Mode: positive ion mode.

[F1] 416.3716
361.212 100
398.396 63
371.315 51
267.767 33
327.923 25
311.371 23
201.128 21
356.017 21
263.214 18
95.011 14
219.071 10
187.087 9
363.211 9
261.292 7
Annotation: Ion formula C24H50NO4+; adduct and structure open. This scan alone may not settle the call. tR 32.5 min.

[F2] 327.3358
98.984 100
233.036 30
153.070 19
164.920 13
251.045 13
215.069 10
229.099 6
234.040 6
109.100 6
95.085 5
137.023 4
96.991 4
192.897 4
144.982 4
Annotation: Small ions: 109.100 C8H13+, 95.085 C7H11+. Formula: undetermined. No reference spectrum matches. tR 31.3 min.

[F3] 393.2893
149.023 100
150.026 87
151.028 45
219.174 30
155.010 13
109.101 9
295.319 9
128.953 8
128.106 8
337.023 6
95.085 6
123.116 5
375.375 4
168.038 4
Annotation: Small ions: 123.116 C9H15+, 109.101 C8H13+, 95.085 C7H11+. Formula: undetermined. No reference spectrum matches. tR 31.5 min.

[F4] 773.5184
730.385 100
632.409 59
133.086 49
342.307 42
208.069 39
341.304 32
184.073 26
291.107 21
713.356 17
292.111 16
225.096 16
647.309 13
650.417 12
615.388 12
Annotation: Small ions: 133.086 C6H13O3+. Often a marker: 133.086 (polyethylene glycol unit); isomers are possible. Formula: undetermined. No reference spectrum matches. tR 31.0 min.

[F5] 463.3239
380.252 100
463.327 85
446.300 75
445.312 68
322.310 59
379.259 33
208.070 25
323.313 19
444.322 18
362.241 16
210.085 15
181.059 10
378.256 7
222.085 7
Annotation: Losses from the precursor: NH3 to 446.300. Ranked ion formulas (unconfirmed): C23H44N4NaO4+ 0.48. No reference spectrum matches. tR 32.7 min.

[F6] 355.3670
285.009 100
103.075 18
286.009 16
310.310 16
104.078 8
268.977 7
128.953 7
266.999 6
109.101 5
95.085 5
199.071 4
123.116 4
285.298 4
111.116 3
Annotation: Reads as siloxane background ion. tR 30.4 min.

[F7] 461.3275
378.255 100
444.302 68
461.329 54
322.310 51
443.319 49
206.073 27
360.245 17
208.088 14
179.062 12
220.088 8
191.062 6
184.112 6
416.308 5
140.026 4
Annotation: Losses from the precursor: NH3 to 444.302, H2O to 443.319. Ranked ion formulas (unconfirmed): C28H46ClN2O+ 0.55. The first would be C28H45ClN2O as [M+H]+. Assuming C28H46ClN2O+: fragment formulas: 444.302 C28H43ClNO+, 443.319 C28H44ClN2+, 416.308 C27H43ClN+, 378.255 C23H37ClNO+, 360.245 C23H35ClN+, 322.310 C21H40NO+, 220.088 C13H15ClN+, 208.088 C12H15ClN+, 206.073 C12H13ClN+, 191.062 C12H12Cl+, 184.112 C13H14N+, 179.062 C11H12Cl+, 140.026 C7H7ClN+. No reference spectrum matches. tR 32.6 min.

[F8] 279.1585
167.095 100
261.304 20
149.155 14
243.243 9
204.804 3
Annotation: Ion formula C16H23O4+; adduct and structure open. This scan alone may not settle the call. Some main peaks are unassigned, so the spectrum may be mixed. tR 31.6 min.

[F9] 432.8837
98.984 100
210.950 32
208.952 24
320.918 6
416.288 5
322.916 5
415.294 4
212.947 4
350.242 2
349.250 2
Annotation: Reads as inorganic or metal-containing ion. tR 33.2 min.

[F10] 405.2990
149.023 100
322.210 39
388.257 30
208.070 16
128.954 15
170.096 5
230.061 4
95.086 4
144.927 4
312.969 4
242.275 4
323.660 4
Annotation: Ion formula probably C25H41O4+. tR 33.5 min.
Peak formulas, by exact mass: 149.023 = C8H5O3+; 95.086 = C7H11+

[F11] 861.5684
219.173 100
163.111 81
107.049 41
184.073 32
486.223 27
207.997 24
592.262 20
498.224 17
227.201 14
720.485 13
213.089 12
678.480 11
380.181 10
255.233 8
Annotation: Small ions: 163.111 C11H15O+, 107.049 C7H7O+. Formula: undetermined. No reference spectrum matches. tR 33.2 min.

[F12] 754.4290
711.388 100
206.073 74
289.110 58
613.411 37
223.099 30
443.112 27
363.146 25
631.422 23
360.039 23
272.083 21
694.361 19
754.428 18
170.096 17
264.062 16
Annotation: Losses from the precursor: C2H8NO4P to 613.411. Small ions: 170.096 C12H12N+. Formula: undetermined. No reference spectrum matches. tR 32.4 min.

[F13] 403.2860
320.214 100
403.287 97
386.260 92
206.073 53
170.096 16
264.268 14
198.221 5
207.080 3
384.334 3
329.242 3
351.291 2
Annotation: Losses from the precursor: NH3 to 386.260. Ranked ion formulas (unconfirmed): C25H40ClN2+ 0.52. The first would be C25H39ClN2 as [M+H]+. Assuming C25H40ClN2+: fragment formulas: 386.260 C25H37ClN+, 320.214 C20H31ClN+, 264.268 C18H34N+, 206.073 C12H13ClN+, 198.221 C13H28N+, 170.096 C12H12N+. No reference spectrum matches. tR 30.5 min.

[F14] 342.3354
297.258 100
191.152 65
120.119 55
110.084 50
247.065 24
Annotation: Ion formula probably C21H44NO2+. tR 31.8 min.

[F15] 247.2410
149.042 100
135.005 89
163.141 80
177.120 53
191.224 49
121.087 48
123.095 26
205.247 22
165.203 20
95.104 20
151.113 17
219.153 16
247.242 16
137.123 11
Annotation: Ion formula C18H31+; adduct and structure open. This scan alone may not settle the call. Some main peaks are unassigned, so the spectrum may be mixed. tR 32.8 min.

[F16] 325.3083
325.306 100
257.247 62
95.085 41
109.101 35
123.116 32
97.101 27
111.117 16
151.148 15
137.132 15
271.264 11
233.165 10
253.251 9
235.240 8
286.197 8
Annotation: Ion formula probably C21H41O2+. tR 33.8 min.
Peak formulas, by exact mass: 325.306 = precursor; 271.264 = C17H35O2+ loss of C4H6; 257.247 = C16H33O2+ loss of C5H8; 151.148 = C11H19+ loss of C10H22O2; 137.132 = C10H17+ loss of C11H24O2; 123.116 = C9H15+; 111.117 = C8H15+; 109.101 = C8H13+; 97.101 = C7H13+; 95.085 = C7H11+

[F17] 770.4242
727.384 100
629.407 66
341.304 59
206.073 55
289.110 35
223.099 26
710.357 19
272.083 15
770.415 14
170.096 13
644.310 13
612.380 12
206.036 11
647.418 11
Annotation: Losses from the precursor: C2H8NO4P to 629.407. Small ions: 170.096 C12H12N+. Formula: undetermined. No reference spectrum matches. tR 31.0 min.

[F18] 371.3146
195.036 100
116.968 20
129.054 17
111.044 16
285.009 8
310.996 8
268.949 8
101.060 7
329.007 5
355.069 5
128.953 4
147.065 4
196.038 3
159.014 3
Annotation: Ion formula C22H43O4+; adduct and structure open. Some main peaks are unassigned, so the spectrum may be mixed. tR 33.0 min.

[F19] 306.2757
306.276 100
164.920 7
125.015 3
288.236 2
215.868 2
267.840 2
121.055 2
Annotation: Ion formula probably C18H37NNaO+. This ion alone may not settle the call. tR 30.6 min.

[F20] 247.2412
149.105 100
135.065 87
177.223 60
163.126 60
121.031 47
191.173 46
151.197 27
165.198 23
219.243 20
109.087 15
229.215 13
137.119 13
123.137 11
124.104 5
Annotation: Ion formula C18H31+; adduct and structure open. This scan alone may not settle the call. Some main peaks are unassigned, so the spectrum may be mixed. tR 30.4 min.

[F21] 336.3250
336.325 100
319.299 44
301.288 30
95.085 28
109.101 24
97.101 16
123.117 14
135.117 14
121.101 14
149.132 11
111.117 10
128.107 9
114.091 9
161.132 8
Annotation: Tentatively the lipid FA 22:2 amide (C22H41NO, [M+H]+). tR 31.2 min.
Peak formulas, by exact mass: 336.325 = precursor; 319.299 = C22H39O+ loss of NH3; 301.288 = C22H37+ loss of H2O + NH3; 161.132 = C12H17+ loss of C10H25NO; 149.132 = C11H17+ loss of C11H25NO; 135.117 = C10H15+; 128.107 = C7H14NO+; 123.117 = C9H15+; 121.101 = C9H13+; 114.091 = C6H12NO+; 111.117 = C8H15+; 109.101 = C8H13+; 97.101 = C7H13+; 95.085 = C7H11+

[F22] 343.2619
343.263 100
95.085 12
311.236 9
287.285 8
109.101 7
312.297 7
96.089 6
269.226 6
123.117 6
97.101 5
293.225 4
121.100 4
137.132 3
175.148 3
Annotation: Tentatively the lipid FA 22:6 methyl ester (C23H34O2, [M+H]+). tR 30.3 min.
Peak formulas, by exact mass: 343.263 = precursor; 311.236 = C22H31O+ loss of CH4O; 293.225 = C22H29+ loss of CH6O2; 269.226 = C20H29+ loss of C3H6O2; 175.148 = C13H19+ loss of C10H16O2; 137.132 = C10H17+; 123.117 = C9H15+; 121.100 = C9H13+; 109.101 = C8H13+; 97.101 = C7H13+; 95.085 = C7H11+

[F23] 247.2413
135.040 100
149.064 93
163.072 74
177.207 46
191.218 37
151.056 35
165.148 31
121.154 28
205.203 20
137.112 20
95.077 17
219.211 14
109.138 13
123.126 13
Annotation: Ion formula C18H31+; adduct and structure open. This scan alone may not settle the call. Some main peaks are unassigned, so the spectrum may be mixed. tR 33.8 min.

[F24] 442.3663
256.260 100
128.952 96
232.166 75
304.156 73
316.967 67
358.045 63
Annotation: Ion formula probably C29H48NO2+. This scan alone may not settle the call. Some main peaks are unassigned, so the spectrum may be mixed. tR 33.3 min.

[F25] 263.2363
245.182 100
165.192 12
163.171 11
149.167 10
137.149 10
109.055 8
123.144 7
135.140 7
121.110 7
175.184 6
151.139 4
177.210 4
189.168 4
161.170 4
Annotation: Ion formula C18H31O+; adduct and structure open. This scan alone may not settle the call. Some main peaks are unassigned, so the spectrum may be mixed. tR 31.1 min.

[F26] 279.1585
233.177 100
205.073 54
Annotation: Ion formula C16H23O4+; adduct and structure open. This scan alone may not settle the call. tR 33.6 min.

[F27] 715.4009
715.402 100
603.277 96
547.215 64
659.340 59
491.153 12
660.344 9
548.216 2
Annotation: Losses from the precursor: C4H8 to 659.340. Ranked ion formulas (unconfirmed): C40H59O11+ 0.58; C38H60NaO11+ 0.09. The first would be C40H58O11 as [M+H]+. Assuming C40H59O11+: main product ions: 659.340 C36H51O11+, 603.277 C32H43O11+, 547.215 C28H35O11+, 491.153 C24H27O11+. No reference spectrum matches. tR 33.4 min.

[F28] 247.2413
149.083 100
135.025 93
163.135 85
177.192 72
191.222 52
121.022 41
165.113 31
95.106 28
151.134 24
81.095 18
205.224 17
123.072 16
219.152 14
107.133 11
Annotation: Ion formula C18H31+; adduct and structure open. This scan alone may not settle the call. Some main peaks are unassigned, so the spectrum may be mixed. tR 31.6 min.

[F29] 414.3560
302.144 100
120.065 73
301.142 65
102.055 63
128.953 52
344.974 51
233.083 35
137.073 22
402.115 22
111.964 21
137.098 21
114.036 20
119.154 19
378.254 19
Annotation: Ion formula probably C24H48NO4+. tR 30.9 min.

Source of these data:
Sample origin: Mus musculus
Instrument: LTQ Orbitrap Velos
Strain: C57BL/6J
Time: 6 days
Extract: MPLEx chloroform/methanol, lipid phase
Treatment: mock (PBS)
Material: brain cortex
Method: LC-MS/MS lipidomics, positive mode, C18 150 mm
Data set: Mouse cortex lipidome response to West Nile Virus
Tags: omics, lipidomics, WNV
MassIVE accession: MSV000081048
